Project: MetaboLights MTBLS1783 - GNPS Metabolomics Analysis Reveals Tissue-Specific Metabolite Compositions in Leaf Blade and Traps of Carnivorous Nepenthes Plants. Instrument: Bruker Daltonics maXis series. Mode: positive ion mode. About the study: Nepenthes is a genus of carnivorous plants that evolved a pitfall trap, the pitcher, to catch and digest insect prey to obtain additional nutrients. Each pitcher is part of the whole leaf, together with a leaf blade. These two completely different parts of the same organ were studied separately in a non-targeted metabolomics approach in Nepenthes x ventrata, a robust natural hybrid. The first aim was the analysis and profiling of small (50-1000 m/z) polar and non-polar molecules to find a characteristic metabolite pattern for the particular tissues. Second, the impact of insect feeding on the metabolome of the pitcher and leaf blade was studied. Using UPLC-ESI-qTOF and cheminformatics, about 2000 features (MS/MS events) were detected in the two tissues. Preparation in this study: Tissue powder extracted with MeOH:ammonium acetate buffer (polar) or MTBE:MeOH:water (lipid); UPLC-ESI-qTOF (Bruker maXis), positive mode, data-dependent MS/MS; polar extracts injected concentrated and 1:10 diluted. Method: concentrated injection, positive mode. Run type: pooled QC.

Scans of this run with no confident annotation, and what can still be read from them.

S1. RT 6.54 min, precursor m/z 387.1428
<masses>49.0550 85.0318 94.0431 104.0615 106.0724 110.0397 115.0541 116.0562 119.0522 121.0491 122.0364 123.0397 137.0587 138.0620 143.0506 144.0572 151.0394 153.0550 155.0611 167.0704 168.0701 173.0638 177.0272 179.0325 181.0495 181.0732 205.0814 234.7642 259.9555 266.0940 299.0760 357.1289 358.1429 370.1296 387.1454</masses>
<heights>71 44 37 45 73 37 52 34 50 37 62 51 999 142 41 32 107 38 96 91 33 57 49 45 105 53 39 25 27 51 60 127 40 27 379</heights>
C21H23O7+; most likely C21H22O7 as [M+H]+. No structure assigned. (p = 0.77).
Assigned peaks: m/z 115.0541 C9H7+; m/z 137.0587 C8H9O2+; m/z 151.0394 C8H7O3+; m/z 167.0704 C9H11O3+; m/z 181.0495 C9H9O4+; m/z 387.1454 C21H23O7+ (precursor)

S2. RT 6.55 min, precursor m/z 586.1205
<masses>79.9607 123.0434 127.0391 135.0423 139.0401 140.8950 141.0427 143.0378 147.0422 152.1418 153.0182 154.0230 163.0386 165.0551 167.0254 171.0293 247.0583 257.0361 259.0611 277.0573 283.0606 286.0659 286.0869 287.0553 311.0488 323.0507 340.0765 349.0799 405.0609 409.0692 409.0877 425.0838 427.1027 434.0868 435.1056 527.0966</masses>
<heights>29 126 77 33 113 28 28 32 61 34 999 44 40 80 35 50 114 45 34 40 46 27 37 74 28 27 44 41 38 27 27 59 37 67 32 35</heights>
Best ion formula, uncertain: C24H28NO14S+. A better scan would help confirm this. (p = 0.72).
Assigned peaks: m/z 123.0434 C7H7O2+; m/z 127.0391 C6H7O3+; m/z 153.0182 C7H5O4+; m/z 163.0386 C9H7O3+; m/z 165.0551 C9H9O3+; m/z 171.0293 C7H7O5+; m/z 247.0583 C17H11S+; m/z 283.0606 C16H11O5+; m/z 287.0553 C15H11O6+; m/z 349.0799 C10H21O11S+; m/z 434.0868 C23H16NO8+

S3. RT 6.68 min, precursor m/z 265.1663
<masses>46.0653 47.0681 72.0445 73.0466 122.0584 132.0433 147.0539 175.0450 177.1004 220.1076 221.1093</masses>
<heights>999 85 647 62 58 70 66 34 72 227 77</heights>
[M+H]+ of C13H20N4O2; best candidate, uncertain: 3,3'-(4-Methylbenzene-1,3-diyl)bis(1,1-dimethylurea), Cc1ccc(NC(=O)N(C)C)cc1NC(=O)N(C)C. Likely class: Benzene and substituted derivatives. (p = 0.59).
Candidates for C13H20N4O2 [M+H]+, with the chance of each: 3,3'-(4-Methylbenzene-1,3-diyl)bis(1,1-dimethylurea), Cc1ccc(NC(=O)N(C)C)cc1NC(=O)N(C)C: 0.59; Cc1c(NC(=O)N(C)C)cccc1NC(=O)N(C)C: 0.19; not listed: 0.22
Assigned peaks: m/z 46.0653 C2H8N+; m/z 72.0445 C3H6NO+; m/z 132.0433 C8H6NO+; m/z 220.1076 C11H14N3O2+ (C2H7N lost)

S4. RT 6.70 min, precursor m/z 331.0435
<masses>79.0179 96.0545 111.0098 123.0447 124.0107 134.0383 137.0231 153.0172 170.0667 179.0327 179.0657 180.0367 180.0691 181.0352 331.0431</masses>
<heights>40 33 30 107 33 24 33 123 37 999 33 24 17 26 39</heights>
Best ion formula, uncertain: C16H11O8+. A better scan would help confirm this. (p = 0.72).
Assigned peaks: m/z 153.0172 C7H5O4+; m/z 179.0327 C9H7O4+; m/z 331.0431 C16H11O8+ (precursor)

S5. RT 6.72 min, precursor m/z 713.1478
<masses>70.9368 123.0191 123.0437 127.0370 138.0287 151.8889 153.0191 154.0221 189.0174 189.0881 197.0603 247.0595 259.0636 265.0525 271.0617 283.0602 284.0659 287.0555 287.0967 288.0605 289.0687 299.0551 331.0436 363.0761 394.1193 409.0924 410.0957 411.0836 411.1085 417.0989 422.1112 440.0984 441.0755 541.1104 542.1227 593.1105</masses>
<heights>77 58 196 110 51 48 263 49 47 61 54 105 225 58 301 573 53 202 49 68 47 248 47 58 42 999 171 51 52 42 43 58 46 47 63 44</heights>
C37H29O15+; most likely C37H28O15 as [M+H]+. No structure assigned. (p = 0.86).
Assigned peaks: m/z 123.0437 C7H7O2+; m/z 197.0603 C13H9O2+; m/z 247.0595 C13H11O5+; m/z 283.0602 C16H11O5+; m/z 287.0555 C15H11O6+; m/z 299.0551 C16H11O6+; m/z 331.0436 C16H11O8+; m/z 409.0924 C22H17O8+; m/z 411.1085 C22H19O8+; m/z 541.1104 C30H21O10+

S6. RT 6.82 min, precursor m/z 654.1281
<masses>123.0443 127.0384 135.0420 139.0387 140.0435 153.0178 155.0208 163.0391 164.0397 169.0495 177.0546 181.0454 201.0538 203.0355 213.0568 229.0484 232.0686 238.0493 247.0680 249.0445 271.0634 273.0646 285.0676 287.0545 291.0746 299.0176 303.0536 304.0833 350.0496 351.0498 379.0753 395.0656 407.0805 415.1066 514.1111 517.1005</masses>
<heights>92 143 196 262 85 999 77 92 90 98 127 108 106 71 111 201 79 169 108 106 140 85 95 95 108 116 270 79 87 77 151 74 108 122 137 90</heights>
C27H28NO18+; most likely C27H24O18 as [M+NH4]+. No structure assigned. (p = 0.82).
Candidates for C27H24O18 [M+NH4]+, with the chance of each: 1,3,6-tri-O-galloylglucose, O=C(OCC1OC(OC(=O)c2cc(O)c(O)c(O)c2)C(O)C(OC(=O)c2cc(O)c(O)c(O)c2)C1O)c1cc(O)c(O)c(O)c1: 0.07; 1,4,6-tri-O-galloyl-glucose, O=C(OCC1OC(OC(=O)c2cc(O)c(O)c(O)c2)C(O)C(O)C1OC(=O)c1cc(O)c(O)c(O)c1)c1cc(O)c(O)c(O)c1: 0.05; 3-O-Galloylhamamelitannin, O=C(OCC1OC(O)C(O)(COC(=O)c2cc(O)c(O)c(O)c2)C1OC(=O)c1cc(O)c(O)c(O)c1)c1cc(O)c(O)c(O)c1: 0.04; not listed: 0.84
Assigned peaks: m/z 123.0443 C7H7O2+; m/z 127.0384 C6H7O3+; m/z 139.0387 C7H7O3+; m/z 153.0178 C7H5O4+; m/z 163.0391 C9H7O3+; m/z 169.0495 C8H9O4+; m/z 177.0546 C10H9O3+; m/z 201.0538 C12H9O3+; m/z 229.0484 C13H9O4+; m/z 238.0493 C14H8NO3+; m/z 247.0680 C9H13NO7+•; m/z 249.0445 C5H13O11+; m/z 287.0545 C15H11O6+; m/z 291.0746 C14H13NO6+•; m/z 350.0496 C15H12NO9+; m/z 351.0498 C19H11O7+; m/z 379.0753 C13H17NO12+•; m/z 395.0656 C10H19O16+; m/z 407.0805 C15H19O13+; m/z 514.1111 C25H22O12+•

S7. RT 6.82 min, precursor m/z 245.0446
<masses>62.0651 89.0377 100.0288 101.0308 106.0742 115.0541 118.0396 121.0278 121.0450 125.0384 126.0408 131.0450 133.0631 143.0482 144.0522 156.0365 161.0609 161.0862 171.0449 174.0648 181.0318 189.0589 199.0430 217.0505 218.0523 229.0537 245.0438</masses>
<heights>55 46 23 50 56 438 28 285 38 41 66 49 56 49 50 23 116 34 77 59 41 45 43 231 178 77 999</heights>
Best ion formula, uncertain: C13H9O5+. Possibly formed in the source.

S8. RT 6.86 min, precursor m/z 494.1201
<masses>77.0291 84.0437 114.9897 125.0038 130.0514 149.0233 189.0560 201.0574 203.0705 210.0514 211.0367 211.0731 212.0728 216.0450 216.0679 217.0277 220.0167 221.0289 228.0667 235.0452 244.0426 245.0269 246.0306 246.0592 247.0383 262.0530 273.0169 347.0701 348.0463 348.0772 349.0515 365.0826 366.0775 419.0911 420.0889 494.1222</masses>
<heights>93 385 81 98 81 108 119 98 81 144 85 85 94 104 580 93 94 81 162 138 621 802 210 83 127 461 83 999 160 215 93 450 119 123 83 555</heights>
C21H24N3O9S+; most likely C21H23N3O9S as [M+H]+. No structure assigned. Likely class: Carboxylic acids and derivatives. (p = 0.78).
Candidates for C21H23N3O9S [M+H]+, with the chance of each: CC1=C(SCC(NC(=O)CCC(N)C(=O)O)C(=O)NCC(=O)O)C(=O)c2c(O)cccc2C1=O: 0.50; not listed: 0.50
Assigned peaks: m/z 84.0437 C4H6NO+; m/z 149.0233 C8H5O3+; m/z 201.0574 C9H13O3S+; m/z 203.0705 C12H11O3+; m/z 210.0514 C8H8N3O4+; m/z 212.0728 C10H14NO2S+; m/z 216.0679 C9H14NO3S+; m/z 220.0167 C9H6N3O2S+; m/z 221.0289 C7H9O8+; m/z 235.0452 C8H11O8+; m/z 244.0426 C13H10NO2S+; m/z 245.0269 C13H9O3S+; m/z 262.0530 C13H12NO3S+; m/z 273.0169 C9H9N2O6S+; m/z 347.0701 C16H15N2O5S+; m/z 348.0463 C14H10N3O8+; m/z 348.0772 C16H16N2O5S+•; m/z 349.0515 C20H13O4S+; m/z 365.0826 C19H15N3O3S+•; m/z 366.0775 C20H16NO4S+; m/z 419.0911 C19H19N2O7S+ (C2H5NO2 lost); m/z 494.1222 C21H24N3O9S+ (precursor)

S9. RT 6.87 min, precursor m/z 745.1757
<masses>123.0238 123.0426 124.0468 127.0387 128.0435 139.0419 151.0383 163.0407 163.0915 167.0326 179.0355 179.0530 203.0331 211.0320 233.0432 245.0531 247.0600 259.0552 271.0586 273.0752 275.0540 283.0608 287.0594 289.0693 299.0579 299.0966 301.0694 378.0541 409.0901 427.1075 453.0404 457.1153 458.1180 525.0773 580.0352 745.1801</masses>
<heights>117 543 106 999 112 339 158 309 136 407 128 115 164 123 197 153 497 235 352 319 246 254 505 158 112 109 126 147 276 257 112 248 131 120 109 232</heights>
C38H33O16+; most likely C38H32O16 as [M+H]+. No structure assigned. (p = 0.73).
Assigned peaks: m/z 127.0387 C6H7O3+; m/z 151.0383 C8H7O3+; m/z 203.0331 C11H7O4+; m/z 233.0432 C12H9O5+; m/z 247.0600 C13H11O5+; m/z 271.0586 C15H11O5+; m/z 273.0752 C15H13O5+; m/z 275.0540 C14H11O6+; m/z 283.0608 C16H11O5+; m/z 287.0594 C8H15O11+; m/z 289.0693 C15H13O6+; m/z 299.0966 C10H19O10+; m/z 301.0694 C16H13O6+; m/z 409.0901 C22H17O8+; m/z 458.1180 C23H22O10+•; m/z 745.1801 C38H33O16+ (precursor)

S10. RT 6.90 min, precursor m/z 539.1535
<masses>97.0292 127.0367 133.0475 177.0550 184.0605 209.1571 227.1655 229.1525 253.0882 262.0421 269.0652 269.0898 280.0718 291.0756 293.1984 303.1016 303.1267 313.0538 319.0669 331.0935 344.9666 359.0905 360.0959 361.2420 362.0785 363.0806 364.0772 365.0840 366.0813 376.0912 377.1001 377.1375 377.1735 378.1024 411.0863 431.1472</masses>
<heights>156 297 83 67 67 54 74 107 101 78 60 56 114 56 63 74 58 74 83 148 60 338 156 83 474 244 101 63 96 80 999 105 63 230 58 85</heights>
C28H27O11+; most likely C28H26O11 as [M+H]+. No structure assigned. A better scan would help confirm this. (p = 0.73).
Assigned peaks: m/z 97.0292 C5H5O2+; m/z 177.0550 C10H9O3+; m/z 269.0652 C12H13O7+; m/z 280.0718 C17H12O4+•; m/z 303.1016 C20H15O3+; m/z 313.0538 C13H13O9+; m/z 319.0669 C12H15O10+; m/z 359.0905 C22H15O5+; m/z 362.0785 C21H14O6+•; m/z 364.0772 C17H16O9+•; m/z 377.1001 C22H17O6+; m/z 377.1375 C23H21O5+; m/z 377.1735 C24H25O4+; m/z 411.0863 C25H15O6+; m/z 431.1472 C26H23O6+

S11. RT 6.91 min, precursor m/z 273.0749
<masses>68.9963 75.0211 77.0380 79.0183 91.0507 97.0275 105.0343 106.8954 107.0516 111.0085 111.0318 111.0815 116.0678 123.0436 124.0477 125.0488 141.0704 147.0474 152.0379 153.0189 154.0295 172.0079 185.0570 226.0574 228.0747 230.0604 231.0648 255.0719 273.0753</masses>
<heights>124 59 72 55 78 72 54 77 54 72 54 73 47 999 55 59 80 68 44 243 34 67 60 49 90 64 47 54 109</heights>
Best ion formula, uncertain: C15H13O5+. (p = 0.90).
Assigned peaks: m/z 68.9963 C3HO2+; m/z 77.0380 C6H5+; m/z 79.0183 C5H3O+; m/z 97.0275 C5H5O2+; m/z 111.0085 C5H3O3+; m/z 123.0436 C7H7O2+; m/z 141.0704 C11H9+; m/z 153.0189 C7H5O4+; m/z 231.0648 C13H11O4+ (C2H2O lost); m/z 273.0753 C15H13O5+ (precursor)

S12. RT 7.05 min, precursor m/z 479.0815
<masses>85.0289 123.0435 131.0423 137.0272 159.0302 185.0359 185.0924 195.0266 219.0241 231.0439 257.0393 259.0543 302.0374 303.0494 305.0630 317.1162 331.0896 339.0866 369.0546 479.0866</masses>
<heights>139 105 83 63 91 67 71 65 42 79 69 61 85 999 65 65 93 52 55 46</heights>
[M+H]+ of C21H18O13; a weak lead is Quercetin-3-O-glucuronide, O=C(O)C1OC(Oc2c(-c3ccc(O)c(O)c3)oc3cc(O)cc(O)c3c2=O)C(O)C(O)C1O or something close to it. Likely class: Flavonoids. (p = 0.60).
Candidates for C21H18O13 [M+H]+, with the chance of each: Quercetin-3-O-glucuronide, O=C(O)C1OC(Oc2c(-c3ccc(O)c(O)c3)oc3cc(O)cc(O)c3c2=O)C(O)C(O)C1O: 0.39; not listed: 0.61
Assigned peaks: m/z 85.0289 C4H5O2+; m/z 123.0435 C7H7O2+; m/z 303.0494 C15H11O7+; m/z 339.0866 C19H15O6+; m/z 479.0866 C21H19O13+ (precursor)

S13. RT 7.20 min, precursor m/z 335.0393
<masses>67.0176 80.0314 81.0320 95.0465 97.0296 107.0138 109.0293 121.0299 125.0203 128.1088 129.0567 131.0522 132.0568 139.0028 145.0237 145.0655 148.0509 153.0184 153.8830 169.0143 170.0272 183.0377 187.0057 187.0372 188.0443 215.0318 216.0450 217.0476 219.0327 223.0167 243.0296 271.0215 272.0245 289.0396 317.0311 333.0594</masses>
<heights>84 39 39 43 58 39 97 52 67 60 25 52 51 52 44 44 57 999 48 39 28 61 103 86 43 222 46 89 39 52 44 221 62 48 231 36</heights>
C15H11O9+; most likely C15H10O9 as [M+H]+. No structure assigned. A better scan would help confirm this. (p = 0.70).
Assigned peaks: m/z 67.0176 C4H3O+; m/z 153.0184 C7H5O4+

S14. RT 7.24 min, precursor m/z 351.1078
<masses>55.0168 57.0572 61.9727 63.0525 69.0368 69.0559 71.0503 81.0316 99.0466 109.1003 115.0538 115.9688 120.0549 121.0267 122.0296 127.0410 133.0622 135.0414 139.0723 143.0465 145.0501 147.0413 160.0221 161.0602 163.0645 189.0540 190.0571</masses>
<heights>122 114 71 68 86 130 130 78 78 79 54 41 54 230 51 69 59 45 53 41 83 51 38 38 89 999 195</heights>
Best ion formula, uncertain: C17H19O8+. A better scan would help confirm this. (p = 0.83).
Assigned peaks: m/z 55.0168 C3H3O+; m/z 109.1003 C8H13+; m/z 115.0538 C9H7+; m/z 145.0501 C6H9O4+; m/z 189.0540 C11H9O3+

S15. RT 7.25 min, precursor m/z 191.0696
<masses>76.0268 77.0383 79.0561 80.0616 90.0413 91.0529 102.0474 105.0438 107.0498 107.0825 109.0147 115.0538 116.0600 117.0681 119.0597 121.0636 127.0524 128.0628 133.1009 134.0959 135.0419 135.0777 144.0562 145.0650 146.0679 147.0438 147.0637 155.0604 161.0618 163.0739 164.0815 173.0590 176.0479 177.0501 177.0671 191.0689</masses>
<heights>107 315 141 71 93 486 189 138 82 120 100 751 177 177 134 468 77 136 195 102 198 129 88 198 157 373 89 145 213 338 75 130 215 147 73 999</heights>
Composition C11H11O3+; not identified further. A better scan would help confirm this.
